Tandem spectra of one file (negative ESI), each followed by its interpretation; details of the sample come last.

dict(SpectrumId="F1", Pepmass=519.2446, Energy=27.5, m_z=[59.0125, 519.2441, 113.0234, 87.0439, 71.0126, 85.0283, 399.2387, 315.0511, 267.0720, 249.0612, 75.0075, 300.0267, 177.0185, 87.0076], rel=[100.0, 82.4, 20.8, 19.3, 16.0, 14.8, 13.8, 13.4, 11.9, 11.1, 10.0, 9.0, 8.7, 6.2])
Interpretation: Ion formula probably C24H39O12-. This spectrum alone may not be enough to confirm it.

dict(SpectrumId="F2", Pepmass=519.1144, Energy=27.5, m_z=[315.0509, 300.0273, 519.1144, 271.0249, 299.0197, 151.0027, 316.0541, 232.0371, 301.0309, 107.0127, 59.0125, 243.0298, 271.0603, 272.0307], rel=[100.0, 92.6, 36.8, 29.2, 20.4, 18.9, 9.1, 7.6, 7.6, 6.5, 5.7, 5.5, 4.9, 4.0], label=["C16H11O7-", "C15H8O7-•", "C24H23O13- precursor", "", "", "", "", "", "", "", "", "C13H7O5-", "C15H11O5-", ""])
Interpretation: Tentatively COc1cc(-c2oc3cc(O)cc(O)c3c(=O)c2OC2OC(CO)C(O)C(OC(C)=O)C2O)ccc1O or a related isomer (C24H24O13, [M-H]-). Class: Flavonoids.

dict(SpectrumId="F3", Pepmass=519.1500, Energy=27.5, m_z=[177.0186, 271.0977, 59.0126, 121.0285, 105.0335, 178.0225, 313.0351, 133.0287, 135.0443, 343.0822, 89.0383, 122.0362, 272.1007, 285.0410], rel=[100.0, 28.6, 15.1, 10.4, 6.1, 6.1, 5.7, 4.6, 4.5, 4.4, 3.6, 3.2, 2.8, 2.7], label=["C9H5O4-", "C16H15O4-", "", "C7H5O2-", "", "", "C16H9O7-", "C8H5O2-", "C8H7O2-", "C18H15O7- loss of C7H12O5", "", "", "", ""])
Interpretation: Ion formula probably C25H27O12-.
